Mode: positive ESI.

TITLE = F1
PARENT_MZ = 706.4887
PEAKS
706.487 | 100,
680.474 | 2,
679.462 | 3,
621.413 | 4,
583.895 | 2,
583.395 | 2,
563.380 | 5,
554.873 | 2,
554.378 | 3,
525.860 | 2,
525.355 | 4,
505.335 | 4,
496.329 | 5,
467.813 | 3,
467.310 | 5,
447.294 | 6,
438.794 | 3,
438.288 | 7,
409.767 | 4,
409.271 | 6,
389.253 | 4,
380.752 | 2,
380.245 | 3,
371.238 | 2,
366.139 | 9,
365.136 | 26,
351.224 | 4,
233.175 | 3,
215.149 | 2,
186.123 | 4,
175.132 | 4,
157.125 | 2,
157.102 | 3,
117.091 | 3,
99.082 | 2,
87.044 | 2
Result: Fragments with one fitting formula: 157.102 C12H13+, 87.044 C4H7O2+. Observed at 11.8 min.

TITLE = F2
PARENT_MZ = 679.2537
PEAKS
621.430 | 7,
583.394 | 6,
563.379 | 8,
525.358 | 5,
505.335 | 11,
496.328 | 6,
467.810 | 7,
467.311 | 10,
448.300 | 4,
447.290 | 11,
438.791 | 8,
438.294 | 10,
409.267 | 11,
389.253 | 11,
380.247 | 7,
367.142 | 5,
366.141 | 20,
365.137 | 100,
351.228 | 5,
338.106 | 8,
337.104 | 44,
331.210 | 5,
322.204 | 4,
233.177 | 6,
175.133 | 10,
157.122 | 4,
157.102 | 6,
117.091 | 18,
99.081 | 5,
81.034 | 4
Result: Fragments with one fitting formula: 157.102 C12H13+, 99.081 C6H11O+. Observed at 11.5 min.

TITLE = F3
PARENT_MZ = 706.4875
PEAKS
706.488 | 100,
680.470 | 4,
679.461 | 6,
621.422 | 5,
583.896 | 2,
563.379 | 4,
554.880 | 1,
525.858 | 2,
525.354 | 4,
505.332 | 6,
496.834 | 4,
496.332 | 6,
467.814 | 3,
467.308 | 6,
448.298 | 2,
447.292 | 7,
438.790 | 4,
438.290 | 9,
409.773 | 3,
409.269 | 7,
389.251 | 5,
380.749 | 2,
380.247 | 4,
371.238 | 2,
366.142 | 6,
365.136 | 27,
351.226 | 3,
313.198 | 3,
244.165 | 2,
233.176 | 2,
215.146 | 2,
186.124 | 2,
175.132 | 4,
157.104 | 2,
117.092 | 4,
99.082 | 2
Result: Fragments with one fitting formula: 117.092 C6H13O2+, 99.082 C6H11O+. Observed at 11.8 min.

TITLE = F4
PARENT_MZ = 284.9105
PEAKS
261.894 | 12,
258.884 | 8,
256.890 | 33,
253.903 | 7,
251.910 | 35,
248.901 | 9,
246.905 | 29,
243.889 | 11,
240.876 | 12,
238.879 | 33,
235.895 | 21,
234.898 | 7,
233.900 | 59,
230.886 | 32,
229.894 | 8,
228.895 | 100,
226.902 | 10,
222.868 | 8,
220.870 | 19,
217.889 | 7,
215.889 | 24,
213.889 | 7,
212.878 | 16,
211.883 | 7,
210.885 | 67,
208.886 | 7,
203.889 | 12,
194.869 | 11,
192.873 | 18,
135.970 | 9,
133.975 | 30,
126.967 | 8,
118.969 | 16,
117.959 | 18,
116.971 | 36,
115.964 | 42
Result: Reads as inorganic or metal-containing ion. Confidence 0.80. Observed at 11.8 min.

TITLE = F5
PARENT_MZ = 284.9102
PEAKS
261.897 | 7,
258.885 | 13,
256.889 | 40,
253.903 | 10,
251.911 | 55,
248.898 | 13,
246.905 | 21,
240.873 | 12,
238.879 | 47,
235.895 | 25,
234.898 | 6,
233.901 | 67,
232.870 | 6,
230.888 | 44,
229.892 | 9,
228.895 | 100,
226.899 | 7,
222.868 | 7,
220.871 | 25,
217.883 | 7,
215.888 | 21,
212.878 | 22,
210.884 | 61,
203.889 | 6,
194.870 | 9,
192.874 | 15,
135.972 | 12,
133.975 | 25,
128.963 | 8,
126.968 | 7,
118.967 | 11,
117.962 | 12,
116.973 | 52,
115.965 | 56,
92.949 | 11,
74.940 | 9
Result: Reads as inorganic or metal-containing ion. Confidence 0.80. Observed at 11.9 min.

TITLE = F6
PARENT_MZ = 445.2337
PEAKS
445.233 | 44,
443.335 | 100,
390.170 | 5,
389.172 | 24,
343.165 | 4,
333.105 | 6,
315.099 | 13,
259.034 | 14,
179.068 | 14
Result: Tentative composition C20H39NaO7P+. Observed at 11.7 min.

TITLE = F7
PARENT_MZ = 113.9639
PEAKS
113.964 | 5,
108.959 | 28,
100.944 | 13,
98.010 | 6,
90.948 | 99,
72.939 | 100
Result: Reads as iron adduct ion (FeC2H4NO+). Confidence 0.97. Observed at 12.3 min.

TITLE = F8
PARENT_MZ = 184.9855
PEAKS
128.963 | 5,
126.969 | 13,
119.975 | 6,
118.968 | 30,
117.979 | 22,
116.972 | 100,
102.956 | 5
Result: Reads as inorganic or metal-containing ion. Confidence 0.80. Observed at 11.7 min.

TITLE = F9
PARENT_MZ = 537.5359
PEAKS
537.537 | 5 <C34H69N2O2+ (precursor)>,
489.806 | 6,
471.793 | 4,
444.807 | 7,
426.799 | 17,
408.788 | 9,
381.801 | 16,
363.795 | 5,
354.814 | 8,
336.807 | 11,
318.791 | 5,
299.305 | 28 <C18H39N2O+>,
283.284 | 17,
282.280 | 100 <C18H36NO+>,
281.296 | 15 <C18H37N2+>
Result: Tentatively N-[2-(hexadecanoylamino)ethyl]hexadecanamide, CCCCCCCCCCCCCCCC(=O)NCCNC(=O)CCCCCCCCCCCCCCC or a related isomer (C34H68N2O2, [M+H]+). Likely class: Fatty Acyls. Confidence 0.66. Observed at 11.3 min.
Structure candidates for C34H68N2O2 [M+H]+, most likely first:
- N-[2-(hexadecanoylamino)ethyl]hexadecanamide, CCCCCCCCCCCCCCCC(=O)NCCNC(=O)CCCCCCCCCCCCCCC (66%)
- none of these (34%)

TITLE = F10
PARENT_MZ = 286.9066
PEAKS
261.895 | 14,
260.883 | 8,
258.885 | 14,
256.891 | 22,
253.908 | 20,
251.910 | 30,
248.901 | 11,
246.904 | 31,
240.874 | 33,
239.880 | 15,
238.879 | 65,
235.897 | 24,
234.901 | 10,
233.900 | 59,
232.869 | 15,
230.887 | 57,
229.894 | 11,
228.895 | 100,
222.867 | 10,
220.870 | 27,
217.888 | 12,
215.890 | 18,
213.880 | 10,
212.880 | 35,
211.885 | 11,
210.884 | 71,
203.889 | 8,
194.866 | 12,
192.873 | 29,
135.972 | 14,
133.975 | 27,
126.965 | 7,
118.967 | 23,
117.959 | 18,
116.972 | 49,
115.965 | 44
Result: Reads as inorganic or metal-containing ion. Confidence 0.80. Observed at 11.8 min.

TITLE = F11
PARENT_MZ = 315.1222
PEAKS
150.063 | 11,
149.060 | 100 <C9H9O2+>,
105.034 | 41 <C7H5O+>
Result: [M+H]+ of C18H18O5; probably Diethylene glycol dibenzoate, O=C(OCCOCCOC(=O)c1ccccc1)c1ccccc1 or a near isomer. Confidence 0.89. Observed at 12.5 min.
Structure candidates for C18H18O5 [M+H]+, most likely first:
- Diethylene glycol dibenzoate, O=C(OCCOCCOC(=O)c1ccccc1)c1ccccc1 (42%)
- none of these (58%)

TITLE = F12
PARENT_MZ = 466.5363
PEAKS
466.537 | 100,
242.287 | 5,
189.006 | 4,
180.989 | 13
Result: Tentative composition C32H68N+. A better scan would help confirm this. Observed at 11.6 min.

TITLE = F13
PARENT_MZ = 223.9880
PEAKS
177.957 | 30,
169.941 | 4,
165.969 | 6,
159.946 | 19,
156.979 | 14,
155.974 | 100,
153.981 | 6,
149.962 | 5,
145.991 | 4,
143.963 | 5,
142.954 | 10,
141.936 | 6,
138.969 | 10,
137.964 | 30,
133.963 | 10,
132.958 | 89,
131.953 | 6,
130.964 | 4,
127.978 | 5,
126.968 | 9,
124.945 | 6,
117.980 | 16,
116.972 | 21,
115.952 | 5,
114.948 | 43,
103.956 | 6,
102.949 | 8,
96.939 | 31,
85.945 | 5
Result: Reads as inorganic or metal-containing ion. Confidence 0.80. Observed at 12.1 min.

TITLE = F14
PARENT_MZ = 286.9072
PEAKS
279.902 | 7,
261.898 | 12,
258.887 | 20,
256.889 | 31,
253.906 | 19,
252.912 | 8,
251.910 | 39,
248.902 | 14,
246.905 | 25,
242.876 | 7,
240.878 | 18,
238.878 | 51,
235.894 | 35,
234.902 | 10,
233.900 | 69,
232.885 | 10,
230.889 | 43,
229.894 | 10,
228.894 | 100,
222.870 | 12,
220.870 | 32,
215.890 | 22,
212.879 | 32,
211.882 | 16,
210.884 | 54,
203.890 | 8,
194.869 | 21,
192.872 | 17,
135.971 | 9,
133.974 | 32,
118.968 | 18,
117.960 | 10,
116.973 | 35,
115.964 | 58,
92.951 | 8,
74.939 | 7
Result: Reads as inorganic or metal-containing ion. Confidence 0.80. Observed at 11.5 min.

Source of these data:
Sample origin: Homo sapiens
MS platform: maXis
Preparation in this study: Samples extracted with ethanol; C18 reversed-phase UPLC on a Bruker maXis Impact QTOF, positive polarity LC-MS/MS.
Material: oral cavity swab
Clinical group: healthy late preterm infant
Method: C18 RP-UPLC maXis Impact positive mode
Repository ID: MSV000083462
